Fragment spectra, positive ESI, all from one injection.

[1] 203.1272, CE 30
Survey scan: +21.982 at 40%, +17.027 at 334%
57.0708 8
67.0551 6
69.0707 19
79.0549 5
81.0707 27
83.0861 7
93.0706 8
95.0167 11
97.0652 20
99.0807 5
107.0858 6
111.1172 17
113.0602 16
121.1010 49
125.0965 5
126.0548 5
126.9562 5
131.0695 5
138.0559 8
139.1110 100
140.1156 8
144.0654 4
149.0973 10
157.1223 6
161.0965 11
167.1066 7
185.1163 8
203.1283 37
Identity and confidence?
C10H19O4+; most likely C10H18O4 as [M+H]+. No structure assigned. Observed at 11.2 min.
Ranked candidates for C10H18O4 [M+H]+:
- Sebacic acid, O=C(O)CCCCCCCCC(=O)O 11%
- not listed 89%
Peak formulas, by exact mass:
- 57.0708 C4H9+ (loss of C6H10O4)
- 67.0551 C5H7+ (loss of C5H12O4)
- 69.0707 C5H9+ (loss of C5H10O4)
- 79.0549 C6H7+ (loss of C4H12O4)
- 81.0707 C6H9+ (loss of C4H10O4)
- 83.0861 C6H11+ (loss of C4H8O4)
- 93.0706 C7H9+ (loss of C3H10O4)
- 97.0652 C6H9O+ (loss of C4H10O3)
- 99.0807 C6H11O+ (loss of C4H8O3)
- 107.0858 C8H11+ (loss of C2H8O4)
- 111.1172 C8H15+ (loss of C2H4O4)
- 113.0602 C6H9O2+ (loss of C4H10O2)
- 121.1010 C9H13+ (loss of CH6O4)
- 125.0965 C8H13O+ (loss of C2H6O3)
- 149.0973 C10H13O+ (loss of 3 H2O)
- 157.1223 C9H17O2+ (loss of CH2O2)
- 167.1066 C10H15O2+ (loss of 2 H2O)
- 203.1283 C10H19O4+ (precursor)

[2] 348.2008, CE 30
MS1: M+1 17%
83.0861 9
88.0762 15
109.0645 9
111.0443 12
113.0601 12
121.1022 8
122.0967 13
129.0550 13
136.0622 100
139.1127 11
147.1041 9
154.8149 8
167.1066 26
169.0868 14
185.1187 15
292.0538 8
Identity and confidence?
Tentative composition C16H30NO7+. This spectrum alone may not be enough to confirm it. Observed at 11.3 min.
Peak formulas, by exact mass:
- 83.0861 C6H11+
- 109.0645 C7H9O+
- 111.0443 C6H7O2+
- 113.0601 C6H9O2+
- 121.1022 C9H13+
- 129.0550 C6H9O3+
- 139.1127 C9H15O+
- 167.1066 C10H15O2+ (loss of C6H15NO5)
- 169.0868 C9H13O3+ (loss of C7H17NO4)
- 185.1187 C10H17O3+ (loss of C6H13NO4)

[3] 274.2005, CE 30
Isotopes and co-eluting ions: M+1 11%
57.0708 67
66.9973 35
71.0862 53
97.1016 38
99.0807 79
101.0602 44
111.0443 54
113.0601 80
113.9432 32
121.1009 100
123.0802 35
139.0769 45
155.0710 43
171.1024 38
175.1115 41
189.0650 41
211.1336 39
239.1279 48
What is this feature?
Tentative composition C14H28NO4+. Observed at 11.5 min.
Peak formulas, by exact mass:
- 57.0708 C4H9+
- 71.0862 C5H11+
- 97.1016 C7H13+ (loss of C7H15NO4)
- 99.0807 C6H11O+ (loss of C8H17NO3)
- 101.0602 C5H9O2+ (loss of C9H19NO2)
- 111.0443 C6H7O2+ (loss of C8H21NO2)
- 113.0601 C6H9O2+ (loss of C8H19NO2)
- 121.1009 C9H13+ (loss of C5H15NO4)
- 123.0802 C8H11O+ (loss of C6H17NO3)
- 171.1024 C9H15O3+ (loss of C5H13NO)
- 175.1115 C12H15O+ (loss of C2H13NO3)
- 211.1336 C12H19O3+ (loss of C2H9NO)

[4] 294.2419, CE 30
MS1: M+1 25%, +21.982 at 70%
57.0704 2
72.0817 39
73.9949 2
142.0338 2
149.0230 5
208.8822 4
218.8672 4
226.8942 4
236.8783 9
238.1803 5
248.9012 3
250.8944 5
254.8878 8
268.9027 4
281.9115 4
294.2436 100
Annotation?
Tentative composition C18H32NO2+. Observed at 11.6 min.
Peak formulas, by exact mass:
- 57.0704 C4H9+
- 72.0817 C4H10N+
- 238.1803 C14H24NO2+ (loss of C4H8)
- 294.2436 C18H32NO2+ (precursor)

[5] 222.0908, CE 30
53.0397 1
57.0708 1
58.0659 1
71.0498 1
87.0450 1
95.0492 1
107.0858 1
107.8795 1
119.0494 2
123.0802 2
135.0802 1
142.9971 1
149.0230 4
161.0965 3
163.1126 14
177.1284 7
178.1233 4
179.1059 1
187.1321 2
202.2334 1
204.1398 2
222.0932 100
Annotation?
Small ions: 107.0858 C8H11+, 95.0492 C6H7O+, 71.0498 C4H7O+. Observed at 11.7 min.

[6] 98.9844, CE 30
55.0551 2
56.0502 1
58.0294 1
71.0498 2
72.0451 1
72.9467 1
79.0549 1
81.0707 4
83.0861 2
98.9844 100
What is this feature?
Unassigned. Observed at 12.0 min.

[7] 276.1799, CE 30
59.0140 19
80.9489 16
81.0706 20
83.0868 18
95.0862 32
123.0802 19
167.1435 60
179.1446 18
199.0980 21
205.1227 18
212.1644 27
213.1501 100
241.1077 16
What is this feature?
Tentative composition C13H26NO5+. Observed at 12.2 min.
Peak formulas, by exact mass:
- 81.0706 C6H9+ (loss of C7H17NO5)
- 83.0868 C6H11+ (loss of C7H15NO5)
- 95.0862 C7H11+ (loss of C6H15NO5)
- 123.0802 C8H11O+ (loss of C5H15NO4)
- 167.1435 C11H19O+ (loss of C2H7NO4)
- 179.1446 C12H19O+ (loss of CH7NO4)
- 199.0980 C10H15O4+ (loss of C3H11NO)
- 205.1227 C13H17O2+ (loss of H9NO3)
- 212.1644 C12H22NO2+ (loss of CH2O2 + H2O)
- 213.1501 C12H21O3+ (loss of CH5NO2)

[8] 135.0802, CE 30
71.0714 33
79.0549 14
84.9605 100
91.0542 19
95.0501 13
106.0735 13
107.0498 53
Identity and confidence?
Composition C9H11O+; not identified further. Some main peaks are unassigned, so the spectrum may be mixed. Observed at 12.5 min.

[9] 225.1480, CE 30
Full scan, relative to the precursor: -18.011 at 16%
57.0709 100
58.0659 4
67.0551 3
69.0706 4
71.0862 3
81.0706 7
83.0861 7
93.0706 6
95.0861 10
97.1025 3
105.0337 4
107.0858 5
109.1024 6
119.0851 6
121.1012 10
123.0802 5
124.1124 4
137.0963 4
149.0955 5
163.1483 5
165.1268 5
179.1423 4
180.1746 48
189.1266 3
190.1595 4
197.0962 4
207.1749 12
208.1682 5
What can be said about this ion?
Tentative composition C13H21O3+. This spectrum alone may not be enough to confirm it. Observed at 12.7 min.
Peak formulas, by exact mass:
- 57.0709 C4H9+ (loss of C9H12O3)
- 81.0706 C6H9+ (loss of C7H12O3)
- 83.0861 C6H11+ (loss of C7H10O3)
- 93.0706 C7H9+ (loss of C6H12O3)
- 95.0861 C7H11+ (loss of C6H10O3)
- 107.0858 C8H11+ (loss of C5H10O3)
- 109.1024 C8H13+ (loss of C5H8O3)
- 119.0851 C9H11+ (loss of C4H10O3)
- 121.1012 C9H13+ (loss of C4H8O3)
- 123.0802 C8H11O+ (loss of C5H10O2)
- 163.1483 C12H19+ (loss of CH2O3)

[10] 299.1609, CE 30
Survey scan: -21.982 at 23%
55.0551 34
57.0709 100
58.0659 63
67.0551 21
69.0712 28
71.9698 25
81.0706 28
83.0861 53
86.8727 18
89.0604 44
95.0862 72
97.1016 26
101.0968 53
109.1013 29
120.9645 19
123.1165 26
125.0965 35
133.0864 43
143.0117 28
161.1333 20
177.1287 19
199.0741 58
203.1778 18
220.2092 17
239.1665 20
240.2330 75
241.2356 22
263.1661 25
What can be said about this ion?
[M+H]+ of C12H27O6P; a weak lead is Bis(2-butoxyethyl) hydrogen phosphate, CCCCOCCOP(=O)(O)OCCOCCCC or something close to it. Observed at 12.8 min.
Ranked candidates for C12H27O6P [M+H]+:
- Bis(2-butoxyethyl) hydrogen phosphate, CCCCOCCOP(=O)(O)OCCOCCCC 43%
- not listed 57%
Peak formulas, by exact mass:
- 55.0551 C4H7+
- 57.0709 C4H9+
- 67.0551 C5H7+
- 81.0706 C6H9+
- 83.0861 C6H11+
- 89.0604 C4H9O2+
- 95.0862 C7H11+
- 97.1016 C7H13+
- 101.0968 C6H13O+ (loss of C6H15O5P)
- 109.1013 C8H13+ (loss of C4H15O6P)
- 123.1165 C9H15+ (loss of C3H13O6P)
- 125.0965 C8H13O+ (loss of C4H15O5P)
- 133.0864 C6H13O3+ (loss of C6H15O3P)
- 143.0117 C2H8O5P+ (loss of C10H20O)
- 161.1333 C12H17+ (loss of H11O6P)
- 199.0741 C6H16O5P+ (loss of C6H12O)

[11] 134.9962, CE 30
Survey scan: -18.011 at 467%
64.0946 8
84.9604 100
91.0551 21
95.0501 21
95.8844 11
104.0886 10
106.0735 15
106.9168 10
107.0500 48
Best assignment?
Unassigned. Observed at 13.1 min.

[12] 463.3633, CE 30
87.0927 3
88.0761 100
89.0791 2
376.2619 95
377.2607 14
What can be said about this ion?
Candidate ion formulas, none certain: C26H47N4O3+ (68% of fragment height). Top candidate: [M+H]+ of C26H46N4O3. If C26H47N4O3+: fragments: 376.2619 C21H34N3O3+, 88.0761 C4H10NO+. Observed at 13.2 min.

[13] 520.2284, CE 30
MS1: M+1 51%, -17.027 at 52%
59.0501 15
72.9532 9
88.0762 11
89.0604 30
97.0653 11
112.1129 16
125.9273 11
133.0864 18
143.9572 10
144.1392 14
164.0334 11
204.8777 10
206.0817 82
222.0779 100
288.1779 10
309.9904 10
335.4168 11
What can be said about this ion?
Small ions: 144.1392 C8H18NO+, 133.0864 C6H13O3+, 112.1129 C7H14N+, 97.0653 C6H9O+, 89.0604 C4H9O2+, 88.0762 C4H10NO+. Commonly read as 133.0864 (polyethylene glycol unit), 89.0604 (polyethylene glycol unit), though other structures fit. Observed at 13.2 min.

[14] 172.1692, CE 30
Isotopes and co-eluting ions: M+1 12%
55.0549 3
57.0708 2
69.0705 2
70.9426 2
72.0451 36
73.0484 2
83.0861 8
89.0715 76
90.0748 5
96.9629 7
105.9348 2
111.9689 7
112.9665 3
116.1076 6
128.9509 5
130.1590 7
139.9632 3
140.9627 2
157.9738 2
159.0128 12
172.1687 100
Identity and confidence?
C10H22NO+; most likely C10H21NO as [M+H]+. No structure assigned. Observed at 13.4 min.

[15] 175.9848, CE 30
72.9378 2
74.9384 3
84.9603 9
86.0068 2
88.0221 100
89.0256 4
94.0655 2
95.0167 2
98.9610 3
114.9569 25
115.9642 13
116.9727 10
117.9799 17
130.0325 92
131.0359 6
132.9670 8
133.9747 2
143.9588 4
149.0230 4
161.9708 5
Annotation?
Reads as inorganic or metal-containing ion. This scan alone may not settle the call. Observed at 13.5 min.

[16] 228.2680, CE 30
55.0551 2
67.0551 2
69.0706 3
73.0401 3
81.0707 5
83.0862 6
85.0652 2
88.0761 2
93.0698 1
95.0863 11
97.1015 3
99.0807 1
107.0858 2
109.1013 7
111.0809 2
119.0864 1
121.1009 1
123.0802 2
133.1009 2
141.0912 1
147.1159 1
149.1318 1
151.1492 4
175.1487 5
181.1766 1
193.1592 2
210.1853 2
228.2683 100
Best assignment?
Tentative composition C15H34N+. Observed at 13.7 min.

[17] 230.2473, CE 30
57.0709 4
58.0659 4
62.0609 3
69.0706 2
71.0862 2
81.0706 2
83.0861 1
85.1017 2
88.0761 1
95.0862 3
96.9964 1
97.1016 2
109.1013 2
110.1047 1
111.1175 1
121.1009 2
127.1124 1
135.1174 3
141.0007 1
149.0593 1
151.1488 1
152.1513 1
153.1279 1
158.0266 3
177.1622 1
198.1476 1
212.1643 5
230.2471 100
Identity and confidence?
Small ions: 88.0761 C4H10NO+, 85.1017 C6H13+, 71.0862 C5H11+. Observed at 13.9 min.

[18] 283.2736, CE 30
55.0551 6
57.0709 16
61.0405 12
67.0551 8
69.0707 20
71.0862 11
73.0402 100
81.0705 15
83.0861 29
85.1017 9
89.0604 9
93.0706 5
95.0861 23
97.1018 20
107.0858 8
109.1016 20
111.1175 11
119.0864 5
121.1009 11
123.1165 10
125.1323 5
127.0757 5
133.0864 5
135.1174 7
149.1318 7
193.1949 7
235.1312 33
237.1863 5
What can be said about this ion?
C17H35N2O+; most likely C17H34N2O as [M+H]+. No structure assigned. Observed at 14.1 min.
Ranked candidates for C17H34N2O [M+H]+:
- [(Z)-hexadec-7-enyl]urea, CCCCCCCCC=CCCCCCCNC(N)=O 46%
- not listed 54%
Peak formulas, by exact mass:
- 55.0551 C4H7+
- 57.0709 C4H9+
- 67.0551 C5H7+
- 69.0707 C5H9+
- 71.0862 C5H11+
- 73.0402 C2H5N2O+
- 81.0705 C6H9+
- 83.0861 C6H11+
- 85.1017 C6H13+ (loss of C11H22N2O)
- 93.0706 C7H9+ (loss of C10H26N2O)
- 95.0861 C7H11+ (loss of C10H24N2O)
- 97.1018 C7H13+ (loss of C10H22N2O)
- 107.0858 C8H11+ (loss of C9H24N2O)
- 109.1016 C8H13+ (loss of C9H22N2O)
- 111.1175 C8H15+ (loss of C9H20N2O)
- 119.0864 C9H11+ (loss of C8H24N2O)
- 121.1009 C9H13+ (loss of C8H22N2O)
- 123.1165 C9H15+ (loss of C8H20N2O)
- 125.1323 C9H17+ (loss of C8H18N2O)
- 135.1174 C10H15+ (loss of C7H20N2O)
- 193.1949 C14H25+ (loss of C3H10N2O)

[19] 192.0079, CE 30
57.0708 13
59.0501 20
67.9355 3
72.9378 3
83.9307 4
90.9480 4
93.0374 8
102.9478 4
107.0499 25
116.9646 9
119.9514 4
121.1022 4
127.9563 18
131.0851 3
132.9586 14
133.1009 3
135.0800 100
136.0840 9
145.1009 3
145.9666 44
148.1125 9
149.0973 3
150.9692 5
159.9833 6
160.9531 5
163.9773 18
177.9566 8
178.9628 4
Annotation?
Reads as inorganic or metal-containing ion. Observed at 14.2 min.

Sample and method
Species: Homo sapiens
Mass spectrometer: Agilent 6545 QTOF
Extract: 80% methanol
Genotype: control (empty vector)
Strain: MDA-MB-231
Material: breast cancer cells
This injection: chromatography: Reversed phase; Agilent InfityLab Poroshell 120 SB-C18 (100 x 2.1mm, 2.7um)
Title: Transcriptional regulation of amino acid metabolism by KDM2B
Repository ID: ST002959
